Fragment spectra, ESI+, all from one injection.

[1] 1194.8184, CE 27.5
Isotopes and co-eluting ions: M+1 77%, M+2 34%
m/z 83.0495; y 3
m/z 91.9475; y 2
m/z 91.9538; y 5
m/z 107.0498; y 2
m/z 149.0603; y 2
m/z 163.1126; y 5; annotation C11H15O+
m/z 205.1231; y 4
m/z 219.1752; y 41; annotation C15H23O+
m/z 259.1704; y 2
m/z 415.1758; y 9; annotation C23H27O7+
m/z 471.2378; y 3
m/z 527.3008; y 3
m/z 563.1401; y 2
m/z 563.2295; y 100
m/z 563.3201; y 3
m/z 619.2925; y 46
m/z 675.2442; y 2
m/z 675.3556; y 47; annotation C40H51O9+
m/z 711.2833; y 7
m/z 729.2960; y 13; annotation C41H45O12+
m/z 731.4186; y 54; annotation C44H59O9+
m/z 767.3404; y 3
m/z 785.3505; y 4
m/z 787.4814; y 18; annotation C48H67O9+
m/z 823.4001; y 2
m/z 843.5452; y 12; annotation C52H75O9+
m/z 879.4686; y 3
m/z 899.6053; y 13; annotation C56H83O9+
Ion formula probably C73H112NO12+. Observed at 8.3 min.

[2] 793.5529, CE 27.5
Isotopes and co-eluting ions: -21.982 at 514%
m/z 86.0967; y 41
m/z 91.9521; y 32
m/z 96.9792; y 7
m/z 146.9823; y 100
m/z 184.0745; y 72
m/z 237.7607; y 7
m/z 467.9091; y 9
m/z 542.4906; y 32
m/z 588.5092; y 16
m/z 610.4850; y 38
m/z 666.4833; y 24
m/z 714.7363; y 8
Ion formula probably C45H79NO8P+. The selected precursor is its M+1 isotope peak. Observed at 8.3 min.

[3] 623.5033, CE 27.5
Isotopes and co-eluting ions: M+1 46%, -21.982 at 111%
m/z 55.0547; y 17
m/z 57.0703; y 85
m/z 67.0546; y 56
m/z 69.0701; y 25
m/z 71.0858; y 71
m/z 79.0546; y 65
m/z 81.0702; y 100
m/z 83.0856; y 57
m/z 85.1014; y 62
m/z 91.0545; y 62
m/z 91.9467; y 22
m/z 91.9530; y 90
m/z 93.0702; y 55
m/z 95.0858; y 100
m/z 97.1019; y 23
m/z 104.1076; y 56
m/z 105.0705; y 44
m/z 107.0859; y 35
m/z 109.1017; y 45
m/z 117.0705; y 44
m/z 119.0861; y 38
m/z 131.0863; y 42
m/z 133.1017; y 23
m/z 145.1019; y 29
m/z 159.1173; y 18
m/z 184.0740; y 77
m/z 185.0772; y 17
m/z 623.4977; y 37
By mass alone: 159.1173 C12H15+, 145.1019 C11H13+, 133.1017 C10H13+, 131.0863 C10H11+, 119.0861 C9H11+, 117.0705 C9H9+, 109.1017 C8H13+, 107.0859 C8H11+, 105.0705 C8H9+, 104.1076 C5H14NO+, 97.1019 C7H13+, 95.0858 C7H11+, 93.0702 C7H9+, 91.0545 C7H7+, 85.1014 C6H13+, 83.0856 C6H11+, 81.0702 C6H9+, 79.0546 C6H7+, 71.0858 C5H11+, 69.0701 C5H9+, 67.0546 C5H7+, 57.0703 C4H9+, 55.0547 C4H7+. Formula: undetermined. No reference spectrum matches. Observed at 8.4 min.

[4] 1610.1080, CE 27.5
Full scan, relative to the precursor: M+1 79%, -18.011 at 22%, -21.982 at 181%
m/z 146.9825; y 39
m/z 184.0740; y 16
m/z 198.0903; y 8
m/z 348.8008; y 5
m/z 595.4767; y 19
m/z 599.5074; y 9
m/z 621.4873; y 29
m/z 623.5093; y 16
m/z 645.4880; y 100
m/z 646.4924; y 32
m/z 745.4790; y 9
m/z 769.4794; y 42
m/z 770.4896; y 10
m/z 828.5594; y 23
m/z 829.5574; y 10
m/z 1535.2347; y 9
Ion formula probably C90H160N2NaO16P2+. This ion alone may not settle the call. Some main peaks are unassigned, so the spectrum may be mixed. Observed at 8.4 min.

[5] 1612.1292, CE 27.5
m/z 125.0003; y 3
m/z 184.0740; y 100; annotation C5H15NO4P+
m/z 185.0774; y 5
m/z 198.0895; y 2
m/z 806.5730; y 2
m/z 807.5740; y 2
Likely the lipid PC 38:6 (C46H80NO8P, [2M+H]+). This ion alone may not settle the call. Observed at 8.4 min.

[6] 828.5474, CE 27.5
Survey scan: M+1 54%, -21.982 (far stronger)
m/z 67.0544; y 2
m/z 71.0858; y 2
m/z 79.0545; y 1
m/z 81.0702; y 2
m/z 83.0856; y 2
m/z 85.1016; y 1
m/z 86.0967; y 33; annotation C5H12N+
m/z 91.0546; y 1
m/z 91.9493; y 6
m/z 93.0704; y 1
m/z 95.0859; y 2
m/z 107.0859; y 1
m/z 109.1015; y 2
m/z 119.0860; y 2
m/z 131.0861; y 2
m/z 146.9822; y 69; annotation C2H5NaO4P+
m/z 157.1023; y 1
m/z 165.8448; y 1
m/z 261.3195; y 1
m/z 441.2390; y 2
m/z 513.2394; y 4
m/z 548.7714; y 1
m/z 623.5040; y 13
m/z 645.4874; y 100
m/z 769.4804; y 11; annotation C43H71NaO8P+ loss of C3H9N
m/z 828.5441; y 2
Likely formula C46H80NO8P ([M+Na]+, ion C46H80NNaO8P+). Class: Glycerophospholipids. Observed at 8.4 min.

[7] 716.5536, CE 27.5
m/z 86.0968; y 4
m/z 91.9495; y 6
m/z 91.9548; y 3
m/z 112.0648; y 2
m/z 184.0740; y 100; annotation C5H15NO4P+
m/z 457.6512; y 2
m/z 586.8687; y 2
A weak lead: PC O-32:2, C40H78NO7P, [M+H]+. A better scan would help confirm this. Observed at 8.5 min.

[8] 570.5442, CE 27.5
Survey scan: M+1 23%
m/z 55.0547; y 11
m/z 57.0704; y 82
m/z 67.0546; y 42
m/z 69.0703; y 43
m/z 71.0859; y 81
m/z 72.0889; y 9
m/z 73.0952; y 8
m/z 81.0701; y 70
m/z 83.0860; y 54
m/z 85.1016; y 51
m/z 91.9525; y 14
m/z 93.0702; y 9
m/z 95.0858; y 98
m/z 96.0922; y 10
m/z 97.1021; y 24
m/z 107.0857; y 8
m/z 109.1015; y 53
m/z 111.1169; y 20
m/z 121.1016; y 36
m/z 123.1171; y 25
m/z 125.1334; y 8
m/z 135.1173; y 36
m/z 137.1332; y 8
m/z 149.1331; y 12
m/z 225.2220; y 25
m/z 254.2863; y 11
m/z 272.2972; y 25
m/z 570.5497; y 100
Candidate ion formulas, none certain: C35H72NO4+ 0.83. Under C35H72NO4+: fragment formulas: 272.2972 C17H38NO+, 254.2863 C17H36N+, 225.2220 C15H29O+, 149.1331 C11H17+, 137.1332 C10H17+, 135.1173 C10H15+, 125.1334 C9H17+, 123.1171 C9H15+, 121.1016 C9H13+, 111.1169 C8H15+, 109.1015 C8H13+, 107.0857 C8H11+, 97.1021 C7H13+, 95.0858 C7H11+, 93.0702 C7H9+, 85.1016 C6H13+, 83.0860 C6H11+, 81.0701 C6H9+, 71.0859 C5H11+, 69.0703 C5H9+, 67.0546 C5H7+, 57.0704 C4H9+, 55.0547 C4H7+. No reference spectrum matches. Observed at 8.5 min.

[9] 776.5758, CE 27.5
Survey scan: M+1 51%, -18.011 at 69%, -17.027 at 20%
m/z 86.0966; y 3
m/z 91.9480; y 3
m/z 91.9545; y 3
m/z 104.1074; y 2
m/z 125.0001; y 1
m/z 184.0739; y 100; annotation C5H15NO4P+
Likely the lipid PC 34:1;O (C42H82NO9P, [M+H]+). Observed at 8.5 min.

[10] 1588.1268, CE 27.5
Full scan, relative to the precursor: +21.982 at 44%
m/z 124.9996; y 3
m/z 146.9813; y 1
m/z 184.0739; y 100; annotation C5H15NO4P+
m/z 186.0793; y 1
m/z 198.0889; y 1
m/z 507.6582; y 2
m/z 507.7253; y 2
m/z 592.1356; y 1
m/z 685.0263; y 1
m/z 743.2018; y 1
m/z 746.6407; y 1
m/z 751.0305; y 1
m/z 782.5767; y 2
m/z 794.7595; y 2
m/z 806.5774; y 2
m/z 972.6215; y 1
Ion formula probably C90H161N2O16P2+. Observed at 8.5 min.

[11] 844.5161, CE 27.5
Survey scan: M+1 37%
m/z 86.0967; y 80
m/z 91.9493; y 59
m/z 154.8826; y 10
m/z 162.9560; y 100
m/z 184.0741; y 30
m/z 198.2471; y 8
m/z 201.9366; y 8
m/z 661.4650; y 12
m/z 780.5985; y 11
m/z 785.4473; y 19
Precursor loses C3H9N to 785.4473. By mass alone: 86.0967 C5H12N+. Formula: undetermined. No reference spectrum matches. Observed at 8.6 min.

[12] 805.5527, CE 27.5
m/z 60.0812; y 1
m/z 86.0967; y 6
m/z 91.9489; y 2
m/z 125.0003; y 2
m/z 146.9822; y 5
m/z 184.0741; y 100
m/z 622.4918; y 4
A weak lead: PC 38:7, C46H78NO8P, [M+H]+. The selected precursor is its M+1 isotope peak. The spectrum may be mixed. Observed at 8.7 min.

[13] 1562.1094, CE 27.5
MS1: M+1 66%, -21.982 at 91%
m/z 114.1331; y 3
m/z 124.1014; y 3
m/z 131.7597; y 4
m/z 142.5048; y 4
m/z 146.9818; y 21; annotation C2H5NaO4P+
m/z 159.6713; y 4
m/z 163.8173; y 4
m/z 175.4890; y 4
m/z 184.0740; y 100
m/z 193.5701; y 5
m/z 218.2228; y 5
m/z 577.5663; y 15
m/z 578.5842; y 6
m/z 645.4840; y 14
m/z 646.4948; y 16
m/z 666.4853; y 9
m/z 671.5031; y 13
m/z 701.5605; y 10
m/z 760.6449; y 8
m/z 866.1258; y 6
m/z 1058.4249; y 6
m/z 1096.1332; y 8
m/z 1417.0884; y 7
Ion formula probably C86H160N2NaO16P2+. Observed at 8.7 min.

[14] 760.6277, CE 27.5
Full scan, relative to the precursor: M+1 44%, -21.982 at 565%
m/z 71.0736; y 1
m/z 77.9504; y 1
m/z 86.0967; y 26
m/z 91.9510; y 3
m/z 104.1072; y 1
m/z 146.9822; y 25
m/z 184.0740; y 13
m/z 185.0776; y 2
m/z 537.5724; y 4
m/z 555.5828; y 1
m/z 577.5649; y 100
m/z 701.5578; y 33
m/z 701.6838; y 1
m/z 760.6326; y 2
Precursor loses C3H9N to 701.5578. By mass alone: 86.0967 C5H12N+. Formula: undetermined. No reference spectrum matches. Observed at 8.7 min.

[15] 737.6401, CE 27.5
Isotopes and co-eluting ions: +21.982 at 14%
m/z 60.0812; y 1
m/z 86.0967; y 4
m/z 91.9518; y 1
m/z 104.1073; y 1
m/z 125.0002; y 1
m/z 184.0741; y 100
Ion formula probably C40H87N3O6P+. The selected precursor is its M+1 isotope peak. Observed at 8.7 min.

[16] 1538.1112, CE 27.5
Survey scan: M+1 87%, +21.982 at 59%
m/z 112.2671; y 1
m/z 125.0009; y 3
m/z 143.6112; y 1
m/z 146.9820; y 5; annotation C2H5NaO4P+
m/z 184.0739; y 100
m/z 198.2122; y 1
m/z 223.8370; y 1
m/z 394.6000; y 1
m/z 571.4760; y 1
m/z 577.5630; y 1
m/z 622.4969; y 2
m/z 732.5545; y 1
m/z 746.4766; y 2
Lipid PC 34:2 (C42H80NO8P, [2M+Na]+); chains and positions are not fixed. This ion alone may not settle the call. Observed at 8.7 min.

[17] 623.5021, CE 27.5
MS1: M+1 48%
m/z 55.0547; y 15; annotation C4H7+
m/z 57.0704; y 100; annotation C4H9+
m/z 67.0546; y 60; annotation C5H7+
m/z 69.0702; y 29; annotation C5H9+
m/z 71.0858; y 86; annotation C5H11+
m/z 79.0546; y 47; annotation C6H7+
m/z 81.0702; y 78; annotation C6H9+
m/z 83.0856; y 40; annotation C6H11+
m/z 85.1015; y 54; annotation C6H13+
m/z 91.0546; y 58; annotation C7H7+
m/z 93.0703; y 65; annotation C7H9+
m/z 95.0859; y 90; annotation C7H11+
m/z 97.1016; y 22; annotation C7H13+
m/z 105.0703; y 38; annotation C8H9+
m/z 107.0858; y 28; annotation C8H11+
m/z 109.1016; y 48; annotation C8H13+
m/z 117.0703; y 40; annotation C9H9+
m/z 119.0859; y 38; annotation C9H11+
m/z 121.1015; y 20; annotation C9H13+
m/z 123.1174; y 17; annotation C9H15+
m/z 129.0706; y 16; annotation C10H9+
m/z 131.0858; y 45; annotation C10H11+
m/z 133.1017; y 19; annotation C10H13+
m/z 143.0863; y 18; annotation C11H11+
m/z 145.1018; y 23; annotation C11H13+
m/z 157.1016; y 13; annotation C12H13+
m/z 159.1172; y 17; annotation C12H15+
m/z 623.5079; y 44; annotation precursor
Ion formula probably C41H67O4+. Observed at 8.8 min.

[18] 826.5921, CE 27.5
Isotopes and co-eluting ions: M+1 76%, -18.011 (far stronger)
m/z 86.0966; y 4
m/z 91.9515; y 12
m/z 153.8280; y 3
m/z 160.1437; y 3
m/z 178.1770; y 3
m/z 184.0739; y 100; annotation C5H15NO4P+
m/z 216.7522; y 3
m/z 313.1854; y 3
m/z 314.1921; y 3
A weak lead: PC 38:4;O, C46H84NO9P, [M+H]+. A better scan would help confirm this. Observed at 8.8 min.

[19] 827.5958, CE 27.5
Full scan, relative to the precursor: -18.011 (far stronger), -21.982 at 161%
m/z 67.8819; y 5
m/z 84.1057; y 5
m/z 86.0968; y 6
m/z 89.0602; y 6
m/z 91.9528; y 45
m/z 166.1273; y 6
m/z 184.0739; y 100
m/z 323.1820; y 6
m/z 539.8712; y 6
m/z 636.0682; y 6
A weak lead: PC 38:4;O, C46H84NO9P, [M+H]+. The selected precursor is its M+1 isotope peak. Observed at 8.8 min.

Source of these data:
Sample origin: Mus musculus
Mass spectrometer: Thermo Q Exactive Orbitrap
Study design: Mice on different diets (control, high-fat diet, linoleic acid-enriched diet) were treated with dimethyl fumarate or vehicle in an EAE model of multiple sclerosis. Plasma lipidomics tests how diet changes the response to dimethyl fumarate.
Medium: control diet
Treatment: dimethyl fumarate
Material: blood plasma
Sample metadata: chromatography: Reversed phase; Thermo Acclaim C30 (150 x 2.1mm,3um); diet: ctrl
Study: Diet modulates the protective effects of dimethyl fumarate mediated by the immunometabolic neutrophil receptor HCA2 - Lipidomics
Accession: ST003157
